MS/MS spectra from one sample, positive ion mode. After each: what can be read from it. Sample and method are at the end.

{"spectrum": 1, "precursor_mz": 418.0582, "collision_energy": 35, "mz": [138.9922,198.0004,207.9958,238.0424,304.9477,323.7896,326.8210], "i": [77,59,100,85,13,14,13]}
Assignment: Reads as metal adduct ion. This scan alone may not settle the call. Confidence 0.72. RT 4.6 min.

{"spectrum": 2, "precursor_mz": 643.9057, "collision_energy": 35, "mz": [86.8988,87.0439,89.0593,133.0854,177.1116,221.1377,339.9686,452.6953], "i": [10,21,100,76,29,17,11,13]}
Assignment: No confident formula. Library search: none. The spectrum may be mixed. RT 4.6 min.

{"spectrum": 3, "precursor_mz": 482.3599, "collision_energy": 35, "mz": [70.0645,71.0725,86.0960,89.0593,104.1065,124.9992,133.0854,177.1115,184.0726,238.0429,283.1741,310.2741,482.3599], "i": [4,4,19,16,100,10,12,6,21,9,30,5,79], "ann": ["C4H8N+","","C5H12N+","","C5H14NO+","C2H6O4P+","","","C5H15NO4P+","","","","precursor"]}
Assignment: Likely formula C24H52NO6P ([M+H]+, ion C24H53NO6P+). Class: Glycerophospholipids. Confidence 0.94. RT 4.6 min.

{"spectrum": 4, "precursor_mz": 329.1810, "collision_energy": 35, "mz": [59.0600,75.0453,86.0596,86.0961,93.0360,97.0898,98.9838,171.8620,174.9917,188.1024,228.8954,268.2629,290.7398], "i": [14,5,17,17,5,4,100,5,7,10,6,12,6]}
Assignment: Composition C14H25N4O5+; not identified further. This scan alone may not settle the call. Some main peaks are unassigned, so the spectrum may be mixed. The spectrum may be mixed. RT 4.6 min.

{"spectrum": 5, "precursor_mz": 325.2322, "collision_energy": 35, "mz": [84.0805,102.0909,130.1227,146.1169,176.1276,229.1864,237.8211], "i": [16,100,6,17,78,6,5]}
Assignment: Formula candidates: C14H33N2O6+ 0.30. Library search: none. RT 4.6 min.

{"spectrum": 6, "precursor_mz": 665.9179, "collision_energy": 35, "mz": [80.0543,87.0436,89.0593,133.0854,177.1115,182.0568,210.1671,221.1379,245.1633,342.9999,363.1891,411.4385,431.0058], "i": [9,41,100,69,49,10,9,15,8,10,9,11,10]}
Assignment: No confident formula. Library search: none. The spectrum may be mixed. RT 4.6 min.

{"spectrum": 7, "precursor_mz": 195.1601, "collision_energy": 35, "mz": [70.0648,89.0593,112.0864,133.0853], "i": [100,29,22,5], "ann": ["C4H8N+","","C5H10N3+",""]}
Assignment: Ion formula probably C10H19N4+. Confidence 0.78. The spectrum may be mixed. RT 4.6 min.

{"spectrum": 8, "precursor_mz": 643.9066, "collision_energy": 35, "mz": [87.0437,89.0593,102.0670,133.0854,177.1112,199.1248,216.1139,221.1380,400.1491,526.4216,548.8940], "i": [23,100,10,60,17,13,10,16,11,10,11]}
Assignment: No confident formula. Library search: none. The spectrum may be mixed. RT 4.7 min.

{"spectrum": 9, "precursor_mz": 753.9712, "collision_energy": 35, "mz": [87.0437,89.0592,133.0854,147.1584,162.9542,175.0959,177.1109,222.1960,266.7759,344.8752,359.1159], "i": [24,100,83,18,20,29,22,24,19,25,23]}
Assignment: No confident formula. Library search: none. The spectrum may be mixed. RT 4.7 min.

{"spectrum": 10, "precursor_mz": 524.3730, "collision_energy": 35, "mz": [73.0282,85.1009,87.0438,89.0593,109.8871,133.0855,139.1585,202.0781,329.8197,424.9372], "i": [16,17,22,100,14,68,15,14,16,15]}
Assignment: No confident formula. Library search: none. The spectrum may be mixed. RT 4.7 min.

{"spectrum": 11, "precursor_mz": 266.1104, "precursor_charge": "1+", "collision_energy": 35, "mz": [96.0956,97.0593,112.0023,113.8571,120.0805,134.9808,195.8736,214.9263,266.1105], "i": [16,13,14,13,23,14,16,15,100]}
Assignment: Composition C10H17N3NaO4+; not identified further. This ion alone may not settle the call. RT 4.7 min.

{"spectrum": 12, "precursor_mz": 339.1659, "collision_energy": 35, "mz": [70.0648,111.0912,116.0702,139.0862,167.0810,173.0916,222.8766], "i": [60,33,100,71,48,51,24], "ann": ["C4H8N+","C6H11N2+","C5H10NO2+","C7H11N2O+","C8H11N2O2+","C7H13N2O3+",""]}
Assignment: Likely formula C15H22N4O5 ([M+H]+, ion C15H23N4O5+). Confidence 0.74. RT 4.7 min.

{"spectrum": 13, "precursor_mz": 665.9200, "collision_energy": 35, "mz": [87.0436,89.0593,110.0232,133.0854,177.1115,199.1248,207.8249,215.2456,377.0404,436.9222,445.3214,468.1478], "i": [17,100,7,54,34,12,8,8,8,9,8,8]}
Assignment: No confident formula. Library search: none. The spectrum may be mixed. RT 4.7 min.

{"spectrum": 14, "precursor_mz": 464.2983, "collision_energy": 35, "mz": [72.9337,73.0282,89.0592,133.0856,189.1290,195.1219,308.2064,438.0716,443.9318], "i": [23,29,100,34,26,53,24,26,26], "ann": ["","C3H5O2+","","","","C8H19O5+","","",""]}
Assignment: Ion formula probably C26H42NO6+. This scan alone may not settle the call. Confidence 0.75. RT 4.7 min.

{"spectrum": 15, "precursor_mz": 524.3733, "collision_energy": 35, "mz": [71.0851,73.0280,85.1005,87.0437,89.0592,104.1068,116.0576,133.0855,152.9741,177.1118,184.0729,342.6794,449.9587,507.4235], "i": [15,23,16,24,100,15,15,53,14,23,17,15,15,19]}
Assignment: No confident formula. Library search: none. The spectrum may be mixed. RT 4.7 min.

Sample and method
Species: Homo sapiens
Instrument: Obitrap ID-X Tribrid
Material: tibial bone
Method: HILIC, positive ESI, metabolomics
Decomposition stage: Fresh
Clinical group: deceased body donor
Time: 2-10 days (fresh, pre-placement)
Data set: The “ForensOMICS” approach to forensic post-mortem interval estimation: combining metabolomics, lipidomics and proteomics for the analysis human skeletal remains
